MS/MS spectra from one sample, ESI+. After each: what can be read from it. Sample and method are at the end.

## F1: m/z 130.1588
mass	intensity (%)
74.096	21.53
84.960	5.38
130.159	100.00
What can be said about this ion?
Composition C8H20N+; not identified further. This scan alone may not settle the call. Estimated probability 0.97. It comes off at 5.2 min.
Peaks: 130.159: precursor; 74.096: C4H12N+ (C4H8 lost)

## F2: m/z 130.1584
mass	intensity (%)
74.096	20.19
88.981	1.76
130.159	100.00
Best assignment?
Composition C8H20N+; not identified further. Likely class: Organonitrogen compounds. Estimated probability 0.94. It comes off at 6.2 min.
Peaks: 130.159: precursor; 74.096: C4H12N+ (C4H8 lost)

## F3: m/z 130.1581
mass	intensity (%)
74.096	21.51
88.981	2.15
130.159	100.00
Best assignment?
Composition C8H20N+; not identified further. Likely class: Organonitrogen compounds. Estimated probability 0.94. It comes off at 6.2 min.
Peaks: 130.159: precursor; 74.096: C4H12N+ (C4H8 lost)

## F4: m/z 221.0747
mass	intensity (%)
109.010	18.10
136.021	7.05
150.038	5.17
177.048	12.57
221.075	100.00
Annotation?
Tentatively 2-(4-Morpholinyl)benzothiazole, c1ccc2sc(N3CCOCC3)nc2c1 (C11H12N2OS, [M+H]+). Likely class: Benzothiazoles. Estimated probability 0.56. It comes off at 10.7 min.
Ranked candidates for C11H12N2OS [M+H]+: 2-(4-Morpholinyl)benzothiazole, c1ccc2sc(N3CCOCC3)nc2c1: 0.56; something else: 0.44
Peaks: 221.075: precursor; 177.048: C9H9N2S+ (C2H4O lost); 150.038: C8H8NS+ (C3H5NO lost); 136.021: C7H6NS+ (C4H7NO lost); 109.010: C6H5S+ (C5H8N2O lost)

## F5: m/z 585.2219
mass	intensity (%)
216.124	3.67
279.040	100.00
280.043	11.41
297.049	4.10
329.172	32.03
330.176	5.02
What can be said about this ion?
Formula candidates: C31H34N2NaO8+ (100% of fragment height). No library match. It comes off at 10.8 min.

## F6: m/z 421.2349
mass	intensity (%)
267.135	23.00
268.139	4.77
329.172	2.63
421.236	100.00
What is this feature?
C25H34NaO4+; most likely C25H34O4 as [M+Na]+. No structure assigned. Estimated probability 0.71. It comes off at 14.8 min.
Peaks: 421.236: precursor; 329.172: C18H26NaO4+ (C7H8 lost); 267.135: C16H20NaO2+ (C9H14O2 lost)

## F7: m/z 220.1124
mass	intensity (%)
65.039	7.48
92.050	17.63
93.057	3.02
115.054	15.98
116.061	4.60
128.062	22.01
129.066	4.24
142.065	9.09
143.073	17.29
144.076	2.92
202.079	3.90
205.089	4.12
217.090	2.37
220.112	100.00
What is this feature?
[M+H]+ of C16H13N, probably N-phenyl-2H-naphthalen-1-imine, C1=Cc2ccccc2C(=Nc2ccccc2)C1. Likely class: Naphthalenes. Estimated probability 0.71. It comes off at 15.6 min.
Ranked candidates for C16H13N [M+H]+: N-phenyl-2H-naphthalen-1-imine, C1=Cc2ccccc2C(=Nc2ccccc2)C1: 0.71; N-phenyl-1H-naphthalen-2-imine, C1=Cc2ccccc2CC1=Nc1ccccc1: 0.06; something else: 0.23
Peaks: 220.112: precursor; 205.089: C15H11N+•; 202.079: C16H10+•; 143.073: C10H9N+•; 142.065: C10H8N+ (piece *N=C1CC=Cc2ccccc21); 128.062: C10H8+•; 115.054: C9H7+ (C7H7N lost); 93.057: C6H7N+•; 92.050: C6H6N+ (C10H8 lost); 65.039: C5H5+ (C11H9N lost)

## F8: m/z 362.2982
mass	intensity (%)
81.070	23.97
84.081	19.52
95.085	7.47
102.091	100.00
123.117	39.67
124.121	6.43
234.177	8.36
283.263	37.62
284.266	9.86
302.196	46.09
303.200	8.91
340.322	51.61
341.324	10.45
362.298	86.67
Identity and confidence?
By mass alone: 123.117 C9H15+, 95.085 C7H11+, 84.081 C5H10N+, 81.070 C6H9+. Commonly read as 84.081 (lysine or pipecolate immonium), though other structures fit. Formula: undetermined. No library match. It comes off at 16.0 min.

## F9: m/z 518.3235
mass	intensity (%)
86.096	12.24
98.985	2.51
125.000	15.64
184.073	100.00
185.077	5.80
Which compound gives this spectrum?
C26H49NO7P+; most likely C26H48NO7P as [M+H]+. No structure assigned. Likely class: Glycerophospholipids. Estimated probability 0.78. It comes off at 16.4 min.
Peaks: 184.073: C5H15NO4P+; 125.000: C2H6O4P+; 86.096: C5H12N+

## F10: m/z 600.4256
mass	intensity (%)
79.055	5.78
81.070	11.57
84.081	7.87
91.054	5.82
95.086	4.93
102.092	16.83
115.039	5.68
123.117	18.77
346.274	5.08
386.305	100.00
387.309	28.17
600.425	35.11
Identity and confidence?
By mass alone: 123.117 C9H15+, 115.039 C5H7O3+, 102.092 C5H12NO+, 91.054 C7H7+, 84.081 C5H10N+, 81.070 C6H9+, 79.055 C6H7+. Formula: undetermined. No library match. It comes off at 16.7 min.

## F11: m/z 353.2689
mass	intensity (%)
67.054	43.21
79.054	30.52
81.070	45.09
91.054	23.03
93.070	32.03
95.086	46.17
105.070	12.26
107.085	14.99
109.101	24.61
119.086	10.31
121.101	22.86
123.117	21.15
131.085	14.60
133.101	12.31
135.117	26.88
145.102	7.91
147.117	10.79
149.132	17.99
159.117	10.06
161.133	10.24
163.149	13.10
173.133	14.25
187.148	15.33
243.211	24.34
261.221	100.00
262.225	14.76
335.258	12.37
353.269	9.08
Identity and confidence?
A weak lead: MG 18:3, C21H36O4, [M+H]+. Estimated probability 0.57. It comes off at 16.9 min.
Peaks: 353.269: precursor; 335.258: C21H35O3+ (H2O lost); 261.221: C18H29O+ (C3H8O3 lost); 243.211: C18H27+ (C3H10O4 lost); 187.148: C14H19+ (C7H18O4 lost); 173.133: C13H17+ (C8H20O4 lost); 163.149: C12H19+ (C9H18O4 lost); 161.133: C12H17+ (C9H20O4 lost); 159.117: C12H15+ (C9H22O4 lost); 149.132: C11H17+; 147.117: C11H15+; 145.102: C11H13+; 135.117: C10H15+; 133.101: C10H13+; 131.085: C10H11+; 123.117: C9H15+; 121.101: C9H13+; 119.086: C9H11+; 109.101: C8H13+; 107.085: C8H11+; 105.070: C8H9+; 95.086: C7H11+; 93.070: C7H9+; 91.054: C7H7+; 81.070: C6H9+; 79.054: C6H7+; 67.054: C5H7+

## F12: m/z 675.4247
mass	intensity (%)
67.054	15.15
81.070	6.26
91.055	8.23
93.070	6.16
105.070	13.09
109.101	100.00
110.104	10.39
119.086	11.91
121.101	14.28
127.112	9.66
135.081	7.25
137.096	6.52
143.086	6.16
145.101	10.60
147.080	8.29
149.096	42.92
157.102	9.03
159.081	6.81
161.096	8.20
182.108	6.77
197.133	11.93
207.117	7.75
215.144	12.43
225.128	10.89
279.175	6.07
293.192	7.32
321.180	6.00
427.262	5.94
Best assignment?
[M+H]+ of C42H58O7; a weak lead is CC(=O)OC1CC(C)(C)C(=C=CC(=CC=CC(C)=CC=CC=C(C)C=CC=C(C)C(=O)CC23OC2(C)CC(O)CC3(C)C)CO)C(C)(O)C1 or something close to it. Likely class: Prenol lipids. Estimated probability 0.52. It comes off at 17.1 min.
Ranked candidates for C42H58O7 [M+H]+: CC(=O)OC1CC(C)(C)C(=C=CC(=CC=CC(C)=CC=CC=C(C)C=CC=C(C)C(=O)CC23OC2(C)CC(O)CC3(C)C)CO)C(C)(O)C1: 0.26; CC(=O)OC1CC(C)(C)C(=C2OC2C(C)=CC=CC(C)=CC=CC=C(C)C=CC=C(C)C(=O)CC23OC2(C)CC(O)CC3(C)C)C(C)(O)C1: 0.04; something else: 0.70
Peaks: 427.262: C30H35O2+; 293.192: C21H25O+; 279.175: C20H23O+; 225.128: C16H17O+; 215.144: C15H19O+; 207.117: C16H15+; 197.133: C15H17+; 161.096: C11H13O+; 159.081: C11H11O+; 157.102: C12H13+; 149.096: C10H13O+; 147.080: C10H11O+; 145.101: C11H13+; 143.086: C11H11+; 137.096: C9H13O+; 135.081: C9H11O+; 127.112: C8H15O+; 121.101: C9H13+; 119.086: C9H11+; 109.101: C8H13+; 105.070: C8H9+; 93.070: C7H9+; 91.055: C7H7+; 81.070: C6H9+; 67.054: C5H7+

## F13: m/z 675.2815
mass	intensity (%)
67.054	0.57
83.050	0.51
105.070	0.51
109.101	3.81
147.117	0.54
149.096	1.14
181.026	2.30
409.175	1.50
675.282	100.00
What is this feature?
By mass alone: 147.117 C11H15+, 109.101 C8H13+, 105.070 C8H9+, 83.050 C5H7O+, 67.054 C5H7+. Formula: undetermined. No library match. It comes off at 17.7 min.

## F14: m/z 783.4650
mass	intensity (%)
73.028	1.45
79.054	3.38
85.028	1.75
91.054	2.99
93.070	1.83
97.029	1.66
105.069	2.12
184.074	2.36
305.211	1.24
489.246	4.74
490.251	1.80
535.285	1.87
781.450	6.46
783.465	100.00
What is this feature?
By mass alone: 105.069 C8H9+, 97.029 C5H5O2+, 93.070 C7H9+, 91.054 C7H7+, 85.028 C4H5O2+, 79.054 C6H7+, 73.028 C3H5O2+. Commonly read as 91.054 (benzyl or tropylium), though other structures fit. Formula: undetermined. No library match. It comes off at 18.3 min.

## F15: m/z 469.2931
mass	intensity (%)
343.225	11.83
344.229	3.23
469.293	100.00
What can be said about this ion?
Tentative composition C27H42NaO5+. Estimated probability 0.52. It comes off at 18.4 min.
Peaks: 469.293: precursor; 343.225: C20H32NaO3+ (C7H10O2 lost)

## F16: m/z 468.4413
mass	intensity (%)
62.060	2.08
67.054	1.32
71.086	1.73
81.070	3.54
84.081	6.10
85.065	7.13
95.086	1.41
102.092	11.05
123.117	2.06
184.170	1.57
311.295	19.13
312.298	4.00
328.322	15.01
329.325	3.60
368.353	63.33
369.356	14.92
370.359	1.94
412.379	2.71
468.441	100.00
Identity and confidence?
[M+H]+ of C29H57NO3; a weak lead is CCCCCCCCCCCCCCCCCC(=O)OCCN1C(C)(C)CC(O)CC1(C)C or something close to it. Estimated probability 0.69. It comes off at 18.7 min.
Ranked candidates for C29H57NO3 [M+H]+: CCCCCCCCCCCCCCCCCC(=O)OCCN1C(C)(C)CC(O)CC1(C)C: 0.69; something else: 0.31
Peaks: 468.441: precursor; 412.379: C25H50NO3+ (C4H8 lost); 368.353: C23H46NO2+ (C6H12O lost); 328.322: C20H42NO2+ (C9H16O lost); 311.295: C20H39O2+ (C9H19NO lost); 102.092: C5H12NO+; 85.065: C5H9O+; 84.081: C5H10N+; 81.070: C6H9+

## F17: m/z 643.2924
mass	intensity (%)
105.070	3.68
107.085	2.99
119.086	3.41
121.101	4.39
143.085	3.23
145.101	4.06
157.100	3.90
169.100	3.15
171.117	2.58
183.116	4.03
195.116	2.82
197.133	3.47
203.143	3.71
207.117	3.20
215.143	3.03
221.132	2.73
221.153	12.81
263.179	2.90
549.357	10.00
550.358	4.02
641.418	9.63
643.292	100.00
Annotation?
By mass alone: 171.117 C13H15+, 145.101 C11H13+, 143.085 C11H11+, 121.101 C9H13+, 119.086 C9H11+, 107.085 C8H11+, 105.070 C8H9+. Formula: undetermined. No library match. It comes off at 18.9 min.

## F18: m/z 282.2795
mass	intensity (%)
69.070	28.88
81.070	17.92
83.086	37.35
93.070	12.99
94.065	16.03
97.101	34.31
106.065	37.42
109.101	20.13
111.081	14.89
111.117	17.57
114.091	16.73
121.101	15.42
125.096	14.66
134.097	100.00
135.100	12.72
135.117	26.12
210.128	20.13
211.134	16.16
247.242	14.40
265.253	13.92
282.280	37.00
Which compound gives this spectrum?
Composition C18H36NO+; not identified further. Likely class: Fatty Acyls. Estimated probability 1.00. It comes off at 19.1 min.
Peaks: 282.280: precursor; 265.253: C18H33O+ (NH3 lost); 247.242: C18H31+ (H2O + NH3 lost); 135.117: C10H15+ (C8H21NO lost); 125.096: C8H13O+ (C10H23N lost); 121.101: C9H13+ (C9H23NO lost); 114.091: C6H12NO+ (C12H24 lost); 111.117: C8H15+ (C10H21NO lost); 111.081: C7H11O+ (C11H25N lost); 109.101: C8H13+ (C10H23NO lost); 97.101: C7H13+ (C11H23NO lost); 94.065: C6H8N+ (C12H28O lost); 93.070: C7H9+ (C11H27NO lost); 83.086: C6H11+ (C12H25NO lost); 81.070: C6H9+; 69.070: C5H9+

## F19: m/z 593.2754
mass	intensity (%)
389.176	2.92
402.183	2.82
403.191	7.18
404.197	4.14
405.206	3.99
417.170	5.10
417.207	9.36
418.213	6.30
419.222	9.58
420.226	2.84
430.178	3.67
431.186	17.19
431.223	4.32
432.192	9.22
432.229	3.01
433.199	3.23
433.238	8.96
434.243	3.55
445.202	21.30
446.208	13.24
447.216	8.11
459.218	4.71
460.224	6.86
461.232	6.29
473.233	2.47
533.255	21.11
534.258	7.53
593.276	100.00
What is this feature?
C35H37N4O5+; most likely C35H36N4O5 as [M+H]+. No structure assigned. Likely class: Tetrapyrroles and derivatives. Estimated probability 0.82. It comes off at 19.7 min.
Peaks: 593.276: precursor; 533.255: C33H33N4O3+ (C2H4O2 lost); 460.224: C27H30N3O4+ (C8H7NO lost); 446.208: C26H28N3O4+ (C9H9NO lost); 433.199: C25H27N3O4+•; 432.229: C26H30N3O3+ (C9H7NO2 lost); 432.192: C25H26N3O4+ (C10H11NO lost); 418.213: C25H28N3O3+ (C10H9NO2 lost); 404.197: C24H26N3O3+ (C11H11NO2 lost)

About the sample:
Species: Pseudo-nitzschia multistriata
Acquired on: Bruker Daltonics maXis series
Material: cell pellet endo-metabolites
Medium: artificial sea water
Title: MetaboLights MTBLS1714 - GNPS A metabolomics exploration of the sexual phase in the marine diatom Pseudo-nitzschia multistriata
